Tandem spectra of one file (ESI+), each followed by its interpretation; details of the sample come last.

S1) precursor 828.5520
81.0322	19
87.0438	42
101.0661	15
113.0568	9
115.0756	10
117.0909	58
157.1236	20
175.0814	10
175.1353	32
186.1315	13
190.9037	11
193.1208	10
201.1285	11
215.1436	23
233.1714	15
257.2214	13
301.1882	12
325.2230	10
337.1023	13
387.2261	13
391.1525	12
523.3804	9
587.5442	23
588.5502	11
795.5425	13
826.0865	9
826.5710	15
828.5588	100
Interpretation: Small ions: 115.0756 C6H11O2+, 87.0438 C4H7O2+. Eluted at 539 s.

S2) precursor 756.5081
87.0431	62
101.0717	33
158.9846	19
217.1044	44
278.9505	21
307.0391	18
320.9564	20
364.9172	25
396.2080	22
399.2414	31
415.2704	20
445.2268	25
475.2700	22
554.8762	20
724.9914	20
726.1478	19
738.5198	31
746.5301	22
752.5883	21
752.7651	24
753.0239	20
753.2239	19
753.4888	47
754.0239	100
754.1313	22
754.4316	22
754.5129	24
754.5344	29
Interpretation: Small ions: 101.0717 C4H9N2O+, 87.0431 C4H7O2+. Eluted at 647 s.

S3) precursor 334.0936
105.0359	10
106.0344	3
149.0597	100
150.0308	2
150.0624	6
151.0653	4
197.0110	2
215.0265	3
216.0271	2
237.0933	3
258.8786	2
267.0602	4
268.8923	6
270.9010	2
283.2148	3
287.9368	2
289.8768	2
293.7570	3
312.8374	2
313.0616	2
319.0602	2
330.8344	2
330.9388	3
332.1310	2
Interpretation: Formula candidates: C17H20NO2S2+ 0.15. Eluted at 782 s.

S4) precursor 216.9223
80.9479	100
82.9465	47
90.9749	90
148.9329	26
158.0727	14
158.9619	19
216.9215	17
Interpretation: Likely salt cluster ion: C2H2O4ClNa4+. Eluted at 661 s.

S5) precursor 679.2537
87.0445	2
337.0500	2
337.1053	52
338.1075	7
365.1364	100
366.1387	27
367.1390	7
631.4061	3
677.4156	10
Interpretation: Formula candidates: C40H39O10+ 0.45. Eluted at 517 s.

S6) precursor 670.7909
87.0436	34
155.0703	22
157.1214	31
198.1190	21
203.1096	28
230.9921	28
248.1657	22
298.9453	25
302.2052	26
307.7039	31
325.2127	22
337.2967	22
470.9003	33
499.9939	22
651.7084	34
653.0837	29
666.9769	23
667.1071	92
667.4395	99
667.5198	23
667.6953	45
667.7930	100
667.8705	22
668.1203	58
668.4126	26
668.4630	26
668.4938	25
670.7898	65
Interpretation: Small ions: 155.0703 C8H11O3+, 87.0436 C4H7O2+. Eluted at 656 s.

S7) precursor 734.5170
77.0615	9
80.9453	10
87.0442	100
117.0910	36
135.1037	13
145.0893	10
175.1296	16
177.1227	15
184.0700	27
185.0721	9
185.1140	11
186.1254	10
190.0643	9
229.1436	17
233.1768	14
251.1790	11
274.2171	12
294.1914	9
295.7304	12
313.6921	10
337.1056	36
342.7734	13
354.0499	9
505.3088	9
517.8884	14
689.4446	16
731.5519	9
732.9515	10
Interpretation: Small ions: 117.0910 C6H13O2+, 87.0442 C4H7O2+. Eluted at 526 s.

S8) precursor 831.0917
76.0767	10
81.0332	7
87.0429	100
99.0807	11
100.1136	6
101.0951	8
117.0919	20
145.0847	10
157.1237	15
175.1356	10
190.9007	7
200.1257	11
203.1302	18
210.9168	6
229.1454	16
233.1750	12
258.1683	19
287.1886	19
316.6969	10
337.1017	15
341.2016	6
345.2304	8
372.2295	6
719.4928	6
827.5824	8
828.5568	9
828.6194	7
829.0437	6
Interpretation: Small ions: 99.0807 C6H11O+. Eluted at 553 s.

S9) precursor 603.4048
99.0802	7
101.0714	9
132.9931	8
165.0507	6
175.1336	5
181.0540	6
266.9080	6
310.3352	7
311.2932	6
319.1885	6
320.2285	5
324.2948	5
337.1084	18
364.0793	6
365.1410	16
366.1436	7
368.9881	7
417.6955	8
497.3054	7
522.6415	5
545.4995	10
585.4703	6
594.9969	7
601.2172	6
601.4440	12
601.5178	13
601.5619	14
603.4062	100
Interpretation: Small ions: 101.0714 C4H9N2O+. Eluted at 603 s.

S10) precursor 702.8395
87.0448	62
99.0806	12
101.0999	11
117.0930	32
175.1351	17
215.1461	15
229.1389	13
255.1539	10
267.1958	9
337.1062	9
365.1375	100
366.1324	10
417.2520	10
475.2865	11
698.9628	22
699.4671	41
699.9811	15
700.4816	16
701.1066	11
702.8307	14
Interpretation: Small ions: 99.0806 C6H11O+, 87.0448 C4H7O2+. Eluted at 630 s.

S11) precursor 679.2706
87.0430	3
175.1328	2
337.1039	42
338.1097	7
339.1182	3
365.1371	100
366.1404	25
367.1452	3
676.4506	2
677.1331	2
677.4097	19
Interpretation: Formula candidates: C35H44NaO12+ 0.10. Eluted at 607 s.

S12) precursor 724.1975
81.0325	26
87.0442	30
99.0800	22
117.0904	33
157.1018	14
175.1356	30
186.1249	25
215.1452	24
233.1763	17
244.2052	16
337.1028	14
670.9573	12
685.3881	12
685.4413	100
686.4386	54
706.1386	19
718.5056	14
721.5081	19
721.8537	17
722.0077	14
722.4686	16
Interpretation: Small ions: 157.1018 C12H13+, 87.0442 C4H7O2+. Eluted at 649 s.

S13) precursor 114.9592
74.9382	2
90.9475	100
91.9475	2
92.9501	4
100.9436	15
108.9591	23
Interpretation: Reads as inorganic or metal-containing ion. Eluted at 674 s.

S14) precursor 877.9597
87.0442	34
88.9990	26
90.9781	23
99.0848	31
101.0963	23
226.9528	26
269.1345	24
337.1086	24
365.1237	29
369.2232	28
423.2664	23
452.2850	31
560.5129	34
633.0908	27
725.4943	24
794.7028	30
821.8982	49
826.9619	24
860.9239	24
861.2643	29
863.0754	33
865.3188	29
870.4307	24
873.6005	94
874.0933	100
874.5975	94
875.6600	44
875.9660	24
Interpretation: Mass differences fit C4H8 to 821.8982. Small ions: 101.0963 C6H13O+, 87.0442 C4H7O2+. Eluted at 643 s.

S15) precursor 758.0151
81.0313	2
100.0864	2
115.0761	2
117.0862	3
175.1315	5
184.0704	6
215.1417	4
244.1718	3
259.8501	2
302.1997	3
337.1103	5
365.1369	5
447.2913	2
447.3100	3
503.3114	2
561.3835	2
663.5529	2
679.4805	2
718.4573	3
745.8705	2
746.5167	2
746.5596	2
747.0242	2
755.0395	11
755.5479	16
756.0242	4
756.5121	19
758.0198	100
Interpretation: Small ions: 115.0761 C6H11O2+, 100.0864 C4H10N3+. Eluted at 505 s.

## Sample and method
Instrument: maXis
This injection: run type: pooled QC
Project: Danone fermentation study
